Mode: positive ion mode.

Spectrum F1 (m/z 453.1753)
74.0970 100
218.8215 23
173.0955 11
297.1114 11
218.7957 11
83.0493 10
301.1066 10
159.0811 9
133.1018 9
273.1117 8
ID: Low-mass fragments fit 133.1018 C10H13+, 83.0493 C5H7O+, 74.0970 C4H12N+. Observed at 3.7 min.

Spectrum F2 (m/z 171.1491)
89.0714 100 C3H9N2O+
171.1491 93 C9H19N2O+ (precursor)
72.0450 86 C3H6NO+
83.0861 27 C6H11+
156.0933 22
143.0856 19
128.0620 10
55.0548 8 C4H7+
148.9770 7
111.0441 5
ID: [M+H]+ of C9H18N2O; best candidate, uncertain: 3-Cyclohexyl-1,1-dimethylurea, CN(C)C(=O)NC1CCCCC1. Confidence 0.54. Observed at 3.9 min.
Ranked candidates for C9H18N2O [M+H]+: 3-Cyclohexyl-1,1-dimethylurea, CN(C)C(=O)NC1CCCCC1 (0.54); not listed (0.46)

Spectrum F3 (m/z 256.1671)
74.0970 100 C4H12N+
57.0705 13 C4H9+
219.0163 13
256.1688 6 C17H22NO+ (precursor)
98.9842 6
155.0465 4
183.0774 4
62.0065 3
145.0445 3
50.9713 3
ID: Best ion formula, uncertain: C17H22NO+. Confidence 0.67. Observed at 4.5 min.

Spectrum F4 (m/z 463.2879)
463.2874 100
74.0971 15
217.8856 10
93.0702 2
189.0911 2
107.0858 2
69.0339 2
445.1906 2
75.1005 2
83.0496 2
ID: Low-mass fragments fit 107.0858 C8H11+, 93.0702 C7H9+, 83.0496 C5H7O+, 74.0971 C4H12N+, 69.0339 C4H5O+. Observed at 5.2 min.

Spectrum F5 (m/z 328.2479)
74.0970 100 C4H12N+
57.0707 11 C4H9+
303.3210 6
296.2078 5
298.2260 5
181.9954 5
282.1492 4
211.1471 4
50.0414 4
126.0015 4
ID: Likely formula C18H33NO4 ([M+H]+, ion C18H34NO4+). This scan alone may not settle the call. Confidence 0.72. Observed at 6.3 min.

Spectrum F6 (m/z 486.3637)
74.0970 100
59.0498 70 C3H7O+
103.0759 13 C5H11O2+
117.0912 11 C6H13O2+
57.0706 11 C4H9+
57.0340 4
68.9422 3
ID: Best ion formula, uncertain: C23H52NO9+. Likely class: Organooxygen compounds. Confidence 0.77. Observed at 6.3 min.

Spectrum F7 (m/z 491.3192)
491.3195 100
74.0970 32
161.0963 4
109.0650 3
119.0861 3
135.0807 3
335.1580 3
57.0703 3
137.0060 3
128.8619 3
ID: Best ion formula, uncertain: C23H48NaO9+. Another ion of the same compound would help confirm this. Observed at 6.3 min.

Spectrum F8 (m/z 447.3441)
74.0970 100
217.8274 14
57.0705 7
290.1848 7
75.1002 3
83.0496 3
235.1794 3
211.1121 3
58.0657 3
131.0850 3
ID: Low-mass fragments fit 74.0970 C4H12N+. Observed at 6.4 min.

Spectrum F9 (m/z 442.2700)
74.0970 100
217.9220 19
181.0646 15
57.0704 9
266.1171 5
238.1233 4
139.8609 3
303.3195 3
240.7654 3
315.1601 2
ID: Tentative formulas, best first: C25H36N3O4+, score 0.67. Top candidate: [M+H]+ of C25H35N3O4. Under C25H36N3O4+: peaks explained: 266.1171 C17H16NO2+, 238.1233 C16H16NO+, 181.0646 C13H9O+, 74.0970 C4H12N+, 57.0704 C4H9+. Observed at 6.7 min.

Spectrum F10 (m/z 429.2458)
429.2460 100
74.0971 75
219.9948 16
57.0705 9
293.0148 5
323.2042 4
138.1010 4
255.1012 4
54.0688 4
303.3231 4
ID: Low-mass fragments fit 74.0971 C4H12N+, 57.0705 C4H9+. Observed at 7.5 min.

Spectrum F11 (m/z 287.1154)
260.1042 100 C16H15NNaO+
287.1156 74 C17H16N2NaO+ (precursor)
218.7459 16
218.7729 15
181.0647 11 C13H9O+
227.1427 11
241.1223 10
241.1581 10
213.1268 10
227.1061 10
ID: Likely formula C17H16N2O ([M+Na]+, ion C17H16N2NaO+). Another ion of the same compound would help confirm this. Confidence 0.80. Observed at 7.7 min.

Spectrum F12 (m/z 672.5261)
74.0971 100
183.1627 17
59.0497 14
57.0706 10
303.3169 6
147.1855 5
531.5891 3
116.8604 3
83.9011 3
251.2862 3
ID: Low-mass fragments fit 74.0971 C4H12N+, 59.0497 C3H7O+. Observed at 8.3 min.

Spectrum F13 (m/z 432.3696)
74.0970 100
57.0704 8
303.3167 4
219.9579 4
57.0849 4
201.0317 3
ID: Tentative formulas, best first: C24H50NO5+, score 0.11. Low-mass fragments fit 74.0970 C4H12N+, 57.0704 C4H9+. Observed at 8.8 min.

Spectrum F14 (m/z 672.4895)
59.0498 100 C3H7O+
74.0970 37
117.0913 23 C6H13O2+
183.1625 16
57.0342 12 C3H5O+
115.0757 11 C6H11O2+
175.1329 5 C9H19O3+
97.0657 4 C6H9O+
63.0565 3
297.9912 3
ID: Best ion formula, uncertain: C33H70NO12+. Likely class: Organooxygen compounds. Confidence 0.81. Observed at 9.2 min.

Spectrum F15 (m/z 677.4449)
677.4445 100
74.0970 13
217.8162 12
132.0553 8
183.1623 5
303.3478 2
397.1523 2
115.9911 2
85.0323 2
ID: Best ion formula, uncertain: C33H66NaO12+. Another ion of the same compound would help confirm this. Observed at 9.2 min.

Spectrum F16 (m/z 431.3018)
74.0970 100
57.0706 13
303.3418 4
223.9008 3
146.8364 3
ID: Tentative formulas, best first: C24H39N4O3+, score 0.19. Low-mass fragments fit 74.0970 C4H12N+. Observed at 9.3 min.

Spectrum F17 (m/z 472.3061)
74.0970 100 C4H12N+
217.7669 12
303.3173 11
57.0705 9 C4H9+
78.0747 7
459.0096 6
456.8954 6
285.9641 6
57.0625 6
255.0965 6
ID: Best ion formula, uncertain: C28H42NO5+. Confidence 0.52. Observed at 9.3 min.

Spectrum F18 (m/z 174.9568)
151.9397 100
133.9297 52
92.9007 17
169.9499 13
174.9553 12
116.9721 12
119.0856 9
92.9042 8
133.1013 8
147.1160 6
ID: Reads as inorganic or metal-containing ion. Confidence 0.80. Observed at 9.4 min.

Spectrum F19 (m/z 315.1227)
149.0599 100 C9H9O2+
219.2113 23
105.0337 23 C7H5O+
286.9696 18
269.1884 9
80.9482 8
187.1120 7 C13H15O+
171.1166 6 C13H15+
81.0701 6 C6H9+
69.0707 6 C5H9+
ID: [M+H]+ of C18H18O5; best candidate, uncertain: Diethylene glycol dibenzoate, O=C(OCCOCCOC(=O)c1ccccc1)c1ccccc1. Confidence 0.61. Observed at 9.6 min.
Ranked candidates for C18H18O5 [M+H]+: Diethylene glycol dibenzoate, O=C(OCCOCCOC(=O)c1ccccc1)c1ccccc1 (0.61); not listed (0.39)

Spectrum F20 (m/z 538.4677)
74.0970 100
218.2107 29
57.0705 17 C4H9+
189.7730 6
73.0289 6 C3H5O2+
70.0532 5
ID: Best ion formula, uncertain: C29H64NO7+. This scan alone may not settle the call. Confidence 0.79. Observed at 11.3 min.

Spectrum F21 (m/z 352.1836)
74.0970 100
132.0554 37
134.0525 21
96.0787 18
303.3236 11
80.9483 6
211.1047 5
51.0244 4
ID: Low-mass fragments fit 132.0554 C7H6N3+, 74.0970 C4H12N+. Observed at 11.3 min.

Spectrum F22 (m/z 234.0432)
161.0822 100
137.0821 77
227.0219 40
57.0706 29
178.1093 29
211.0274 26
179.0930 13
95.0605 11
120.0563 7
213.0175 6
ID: Low-mass fragments fit 120.0563 C6H6N3+, 95.0605 C5H7N2+. Observed at 15.9 min.

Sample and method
Source given for the study: environmental samples
MS platform: Q Exactive
Sample metadata: method: LC-MS/MS positive mode, Q Exactive; setting: CTD cast seawater; material: seawater dissolved organic matter (PPL extract)
Title: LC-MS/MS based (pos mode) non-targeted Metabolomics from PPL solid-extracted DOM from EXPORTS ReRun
